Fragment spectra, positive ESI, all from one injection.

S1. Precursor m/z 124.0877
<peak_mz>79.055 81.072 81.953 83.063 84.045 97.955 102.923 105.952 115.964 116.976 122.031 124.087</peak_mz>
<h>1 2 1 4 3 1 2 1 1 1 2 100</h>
Best ion formula, uncertain: C6H10N3+. Retention 9.9 min.

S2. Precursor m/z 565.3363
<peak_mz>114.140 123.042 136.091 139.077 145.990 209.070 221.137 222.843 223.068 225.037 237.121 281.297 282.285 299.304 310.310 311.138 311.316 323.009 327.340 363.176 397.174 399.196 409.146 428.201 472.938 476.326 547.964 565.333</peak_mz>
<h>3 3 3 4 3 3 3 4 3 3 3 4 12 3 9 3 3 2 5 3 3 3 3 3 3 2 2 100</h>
No confident match or formula. Retention 9.9 min.

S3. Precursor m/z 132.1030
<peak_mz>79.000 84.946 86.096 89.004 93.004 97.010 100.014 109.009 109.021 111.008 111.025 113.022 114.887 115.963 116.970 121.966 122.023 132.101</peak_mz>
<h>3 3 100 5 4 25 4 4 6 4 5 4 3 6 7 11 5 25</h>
[M+H]+ of C6H13NO2; a weak lead is Leucine, CC(C)CC(N)C(=O)O or something close to it. Likely class: Carboxylic acids and derivatives. This scan alone may not settle the call. Estimated probability 0.54. Retention 10.0 min.
Assigned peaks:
- 86.096 C5H12N+
- 132.101 C6H14NO2+ precursor
Chance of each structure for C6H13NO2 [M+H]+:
- Leucine, CC(C)CC(N)C(=O)O 0.54
- Isoleucine, CCC(C)C(N)C(=O)O 0.10
- none of these 0.36

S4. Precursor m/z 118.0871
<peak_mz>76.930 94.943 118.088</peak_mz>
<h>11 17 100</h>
Best ion formula, uncertain: C5H12NO2+. Retention 10.0 min.

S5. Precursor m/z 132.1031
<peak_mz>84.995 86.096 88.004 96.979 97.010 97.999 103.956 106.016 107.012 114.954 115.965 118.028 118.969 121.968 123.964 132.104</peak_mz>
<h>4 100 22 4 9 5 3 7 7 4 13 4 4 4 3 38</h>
[M+H]+ of C6H13NO2; a weak lead is Leucine, CC(C)CC(N)C(=O)O or something close to it. Likely class: Carboxylic acids and derivatives. Estimated probability 0.51. Retention 10.0 min.
Assigned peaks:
- 86.096 C5H12N+
Chance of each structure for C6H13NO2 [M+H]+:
- Leucine, CC(C)CC(N)C(=O)O 0.51
- Isoleucine, CCC(C)C(N)C(=O)O 0.07
- none of these 0.42

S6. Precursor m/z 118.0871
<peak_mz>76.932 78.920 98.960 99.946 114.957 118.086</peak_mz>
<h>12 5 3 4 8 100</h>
Best ion formula, uncertain: C5H12NO2+. Retention 10.0 min.

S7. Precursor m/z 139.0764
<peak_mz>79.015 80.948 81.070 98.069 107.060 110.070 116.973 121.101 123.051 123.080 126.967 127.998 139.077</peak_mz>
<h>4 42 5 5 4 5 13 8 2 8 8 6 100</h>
Best ion formula, uncertain: C8H11O2+. This scan alone may not settle the call. Retention 10.0 min.

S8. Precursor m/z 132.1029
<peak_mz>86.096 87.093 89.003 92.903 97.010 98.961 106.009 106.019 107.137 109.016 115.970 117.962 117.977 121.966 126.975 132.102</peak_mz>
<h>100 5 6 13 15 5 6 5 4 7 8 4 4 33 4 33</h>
Ion C6H14NO2+, likely [M+H]+ of C6H13NO2; structure open. Likely class: Carboxylic acids and derivatives. Estimated probability 0.87. Retention 10.0 min.
Assigned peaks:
- 86.096 C5H12N+
- 132.102 C6H14NO2+ precursor
Chance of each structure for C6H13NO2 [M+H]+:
- Leucine, CC(C)CC(N)C(=O)O 0.33
- none of these 0.67

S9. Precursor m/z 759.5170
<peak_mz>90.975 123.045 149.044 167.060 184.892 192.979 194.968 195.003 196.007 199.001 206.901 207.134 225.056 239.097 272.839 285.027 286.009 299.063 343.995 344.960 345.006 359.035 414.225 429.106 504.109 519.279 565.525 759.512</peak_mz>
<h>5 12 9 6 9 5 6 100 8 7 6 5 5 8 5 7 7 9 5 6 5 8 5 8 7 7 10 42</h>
Best ion formula, uncertain: C39H77NaO10P+. Retention 10.0 min.
Assigned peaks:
- 123.045 C7H7O2+
- 149.044 C5H9O5+
- 195.003 C3H9NaO6P+
- 225.056 C14H9O3+
- 759.512 C39H77NaO10P+ precursor

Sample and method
Mass spectrometer: maXis
Study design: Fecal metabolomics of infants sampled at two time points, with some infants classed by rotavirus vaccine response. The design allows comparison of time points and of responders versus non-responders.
Run type: blank
Title: CMI - UVA Fecal Metabolomics 10.11.2018
Repository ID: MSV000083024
